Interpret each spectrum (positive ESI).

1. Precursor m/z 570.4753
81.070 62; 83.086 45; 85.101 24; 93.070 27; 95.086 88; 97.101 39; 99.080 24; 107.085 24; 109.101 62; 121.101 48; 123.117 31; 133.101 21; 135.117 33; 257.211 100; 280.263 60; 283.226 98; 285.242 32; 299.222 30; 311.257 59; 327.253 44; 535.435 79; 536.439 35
Tentative composition C33H64NO6+. This ion alone may not settle the call. Confidence 0.80. Eluted at 8.6 min.
Fragment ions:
535.435: C33H59O5+ loss of H2O + NH3
327.253: C19H35O4+
311.257: C19H35O3+
299.222: C17H31O4+
285.242: C17H33O3+
283.226: C17H31O3+
280.263: C18H34NO+
257.211: C15H29O3+
135.117: C10H15+
133.101: C10H13+
109.101: C8H13+
107.085: C8H11+
99.080: C6H11O+
97.101: C7H13+
95.086: C7H11+
93.070: C7H9+
85.101: C6H13+
83.086: C6H11+
81.070: C6H9+

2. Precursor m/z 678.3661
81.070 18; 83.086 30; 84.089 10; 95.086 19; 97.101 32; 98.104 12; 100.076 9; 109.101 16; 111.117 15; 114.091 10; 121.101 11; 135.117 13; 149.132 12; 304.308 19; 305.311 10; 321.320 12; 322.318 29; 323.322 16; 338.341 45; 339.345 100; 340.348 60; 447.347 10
By mass alone: 149.132 C11H17+, 135.117 C10H15+, 114.091 C6H12NO+, 111.117 C8H15+, 109.101 C8H13+, 100.076 C5H10NO+, 97.101 C7H13+, 95.086 C7H11+, 83.086 C6H11+, 81.070 C6H9+. Eluted at 8.5 min.

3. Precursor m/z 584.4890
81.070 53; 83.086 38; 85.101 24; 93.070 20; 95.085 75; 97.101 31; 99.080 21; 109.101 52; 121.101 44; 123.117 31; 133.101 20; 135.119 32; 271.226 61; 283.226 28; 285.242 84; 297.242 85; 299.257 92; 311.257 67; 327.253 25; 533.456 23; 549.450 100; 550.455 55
Tentative composition C34H66NO6+. Eluted at 8.8 min.
Fragment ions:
549.450: C34H61O5+ loss of H2O + NH3
327.253: C19H35O4+
311.257: C19H35O3+
299.257: C18H35O3+
297.242: C18H33O3+
285.242: C17H33O3+
283.226: C17H31O3+
271.226: C16H31O3+
133.101: C10H13+
109.101: C8H13+
99.080: C6H11O+
97.101: C7H13+
95.085: C7H11+
93.070: C7H9+
85.101: C6H13+
83.086: C6H11+
81.070: C6H9+

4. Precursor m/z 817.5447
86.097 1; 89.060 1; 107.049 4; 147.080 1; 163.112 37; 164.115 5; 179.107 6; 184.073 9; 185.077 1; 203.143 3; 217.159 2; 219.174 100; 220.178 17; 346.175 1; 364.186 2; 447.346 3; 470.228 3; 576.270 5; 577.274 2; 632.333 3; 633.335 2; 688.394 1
Tentative composition C48H73N4O7+. Confidence 0.67. Eluted at 8.5 min.
Ranked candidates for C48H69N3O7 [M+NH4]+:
CC(C)(C)c1cc(Cn2c(=O)n(Cc3cc(C(C)(C)C)c(O)c(C(C)(C)C)c3)c(=O)n(Cc3cc(C(C)(C)C)c(O)c(C(C)(C)CO)c3)c2=O)cc(C(C)(C)C)c1O (in silico) (0.07)
CC(C)(C)c1cc(Cn2c(=O)n(Cc3cc(C(C)(C)C)c(O)c(C(C)(C)C)c3)c(=O)n(Cc3cc(C(C)(C)C)c(O)c(C(C)(C)C)c3O)c2=O)cc(C(C)(C)C)c1O (in silico) (0.05)
CC(C)(C)c1cc(Cn2c(=O)n(Cc3cc(C(C)(C)C)c(O)c(C(C)(C)C)c3)c(=O)n(C(O)c3cc(C(C)(C)C)c(O)c(C(C)(C)C)c3)c2=O)cc(C(C)(C)C)c1O (in silico) (0.04)
not listed (0.84)
Fragment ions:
576.270: C32H38N3O7+
219.174: C15H23O+
179.107: C11H15O2+
163.112: C11H15O+

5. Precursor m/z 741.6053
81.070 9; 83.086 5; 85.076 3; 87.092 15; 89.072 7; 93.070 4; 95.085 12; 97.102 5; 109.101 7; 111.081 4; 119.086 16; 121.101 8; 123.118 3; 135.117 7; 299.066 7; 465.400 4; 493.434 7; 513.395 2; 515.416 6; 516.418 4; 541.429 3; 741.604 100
By mass alone: 135.117 C10H15+, 119.086 C9H11+, 109.101 C8H13+, 95.085 C7H11+, 93.070 C7H9+, 89.072 C3H9N2O+, 87.092 C4H11N2+, 85.076 C4H9N2+, 83.086 C6H11+, 81.070 C6H9+. Eluted at 8.8 min.

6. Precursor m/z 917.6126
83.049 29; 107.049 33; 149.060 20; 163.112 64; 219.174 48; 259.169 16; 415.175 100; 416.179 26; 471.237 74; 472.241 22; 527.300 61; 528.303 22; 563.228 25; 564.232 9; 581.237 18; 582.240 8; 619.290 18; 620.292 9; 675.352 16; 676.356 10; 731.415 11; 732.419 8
[M+H]+ of C56H84O10, probably CC(C)(C)c1cc(CCC(=O)OCC(CO)(COC(=O)CCc2cc(C(C)(C)C)c(O)c(C(C)(C)C)c2)COC(=O)CCc2cc(C(C)(C)C)c(O)c(C(C)(C)C)c2)cc(C(C)(C)C)c1O. Confidence 0.73. Eluted at 8.6 min.
Ranked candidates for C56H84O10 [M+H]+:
CC(C)(C)c1cc(CCC(=O)OCC(CO)(COC(=O)CCc2cc(C(C)(C)C)c(O)c(C(C)(C)C)c2)COC(=O)CCc2cc(C(C)(C)C)c(O)c(C(C)(C)C)c2)cc(C(C)(C)C)c1O (0.73)
not listed (0.27)
Fragment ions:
731.415: C44H59O9+
675.352: C40H51O9+
619.290: C36H43O9+
581.237: C32H37O10+
563.228: C32H35O9+
527.300: C31H43O7+
471.237: C27H35O7+
415.175: C23H27O7+
259.169: C17H23O2+
219.174: C15H23O+ (piece *Cc1cc(C(C)(C)C)c(O)c(C(C)(C)C)c1)
163.112: C11H15O+
149.060: C9H9O2+
107.049: C7H7O+ hydroxybenzyl
83.049: C5H7O+

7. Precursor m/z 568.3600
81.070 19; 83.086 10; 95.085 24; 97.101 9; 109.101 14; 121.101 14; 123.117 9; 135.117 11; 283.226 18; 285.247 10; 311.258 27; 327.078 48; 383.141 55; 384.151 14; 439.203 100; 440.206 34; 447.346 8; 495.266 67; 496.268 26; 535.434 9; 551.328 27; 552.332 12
By mass alone: 135.117 C10H15+, 109.101 C8H13+, 97.101 C7H13+, 95.085 C7H11+, 83.086 C6H11+, 81.070 C6H9+. Eluted at 8.8 min.

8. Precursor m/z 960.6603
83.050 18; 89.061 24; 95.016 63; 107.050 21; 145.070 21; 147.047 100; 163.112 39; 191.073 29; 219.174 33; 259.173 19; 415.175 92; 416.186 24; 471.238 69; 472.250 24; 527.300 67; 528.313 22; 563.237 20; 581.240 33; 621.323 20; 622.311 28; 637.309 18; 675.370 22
By mass alone: 83.050 C5H7O+. Eluted at 8.6 min.

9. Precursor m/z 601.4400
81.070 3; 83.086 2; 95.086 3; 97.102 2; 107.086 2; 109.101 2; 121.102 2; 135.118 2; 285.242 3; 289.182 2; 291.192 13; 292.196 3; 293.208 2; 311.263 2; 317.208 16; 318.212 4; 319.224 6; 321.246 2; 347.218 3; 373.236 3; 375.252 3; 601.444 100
Tentative composition C35H62NaO6+. Eluted at 8.8 min.
Fragment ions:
601.444: C35H62NaO6+ precursor
373.236: C21H34NaO4+
347.218: C19H32NaO4+
319.224: C18H32NaO3+
317.208: C18H30NaO3+
293.208: C16H30NaO3+
291.192: C16H28NaO3+
285.242: C17H33O3+
109.101: C8H13+
107.086: C8H11+
97.102: C7H13+
95.086: C7H11+
83.086: C6H11+
81.070: C6H9+

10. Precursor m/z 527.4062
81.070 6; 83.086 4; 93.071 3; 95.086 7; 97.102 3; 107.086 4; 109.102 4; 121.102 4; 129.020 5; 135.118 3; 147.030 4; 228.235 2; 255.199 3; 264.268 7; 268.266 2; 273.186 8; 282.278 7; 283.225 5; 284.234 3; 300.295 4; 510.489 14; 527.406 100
Composition C32H56NaO4+; not identified further. A better scan would help confirm this. Eluted at 9.0 min.

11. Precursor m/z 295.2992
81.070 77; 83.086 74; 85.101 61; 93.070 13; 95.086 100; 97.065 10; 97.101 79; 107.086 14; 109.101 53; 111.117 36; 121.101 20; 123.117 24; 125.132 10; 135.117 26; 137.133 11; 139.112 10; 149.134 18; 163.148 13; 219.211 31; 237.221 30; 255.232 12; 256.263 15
Ion C20H39O+, likely [M+H]+ of C20H38O; structure open. Confidence 0.71. Eluted at 8.7 min.
Fragment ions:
237.221: C16H29O+ loss of C4H10
139.112: C9H15O+
137.133: C10H17+
135.117: C10H15+
125.132: C9H17+
111.117: C8H15+
109.101: C8H13+
107.086: C8H11+
97.101: C7H13+
97.065: C6H9O+
95.086: C7H11+
93.070: C7H9+
85.101: C6H13+
83.086: C6H11+
81.070: C6H9+

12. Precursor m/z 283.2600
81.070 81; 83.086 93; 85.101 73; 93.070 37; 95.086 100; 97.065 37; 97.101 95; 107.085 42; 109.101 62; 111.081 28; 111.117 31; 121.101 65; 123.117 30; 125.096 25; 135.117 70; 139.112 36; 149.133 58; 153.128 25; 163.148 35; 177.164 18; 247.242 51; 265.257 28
By mass alone: 83.086 C6H11+, 81.070 C6H9+. Eluted at 8.9 min.

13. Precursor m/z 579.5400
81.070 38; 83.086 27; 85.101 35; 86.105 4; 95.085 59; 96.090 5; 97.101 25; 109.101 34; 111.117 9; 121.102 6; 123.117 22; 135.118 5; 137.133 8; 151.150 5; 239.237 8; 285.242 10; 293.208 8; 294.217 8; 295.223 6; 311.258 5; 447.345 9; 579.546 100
By mass alone: 137.133 C10H17+, 111.117 C8H15+, 109.101 C8H13+, 97.101 C7H13+, 95.085 C7H11+, 85.101 C6H13+, 83.086 C6H11+, 81.070 C6H9+. Eluted at 8.9 min.

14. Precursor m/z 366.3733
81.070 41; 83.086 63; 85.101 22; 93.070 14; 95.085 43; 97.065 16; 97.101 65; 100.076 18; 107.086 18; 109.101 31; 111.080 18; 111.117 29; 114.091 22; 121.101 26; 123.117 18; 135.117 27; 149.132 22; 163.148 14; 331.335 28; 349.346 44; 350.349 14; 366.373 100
Ion C24H48NO+, likely [M+H]+ of C24H47NO; structure open. Confidence 0.93. Eluted at 9.0 min.
Fragment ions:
366.373: C24H48NO+ precursor
349.346: C24H45O+ loss of NH3
331.335: C24H43+ loss of H2O + NH3
163.148: C12H19+
149.132: C11H17+
135.117: C10H15+
114.091: C6H12NO+
111.117: C8H15+
111.080: C7H11O+
109.101: C8H13+
107.086: C8H11+
100.076: C5H10NO+
97.101: C7H13+
97.065: C6H9O+
95.085: C7H11+
93.070: C7H9+
85.101: C6H13+
83.086: C6H11+
81.070: C6H9+

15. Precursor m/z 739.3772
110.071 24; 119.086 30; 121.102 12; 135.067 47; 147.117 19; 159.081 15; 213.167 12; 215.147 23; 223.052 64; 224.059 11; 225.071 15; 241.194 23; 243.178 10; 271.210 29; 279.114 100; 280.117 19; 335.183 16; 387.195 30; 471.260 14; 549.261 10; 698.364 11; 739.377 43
By mass alone: 147.117 C11H15+, 135.067 C6H7N4+, 119.086 C9H11+, 110.071 C5H8N3+. Eluted at 9.1 min.

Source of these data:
The study covers: Homo sapiens, Propionibacterium acnes
Mass spectrometer: Q Exactive
Preparation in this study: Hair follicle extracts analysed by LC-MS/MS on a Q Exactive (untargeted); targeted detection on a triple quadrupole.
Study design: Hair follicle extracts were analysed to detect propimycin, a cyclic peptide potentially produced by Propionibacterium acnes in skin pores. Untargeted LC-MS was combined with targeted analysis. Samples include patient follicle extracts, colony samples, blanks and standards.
Title: hair follicles propimycin detection
Accession: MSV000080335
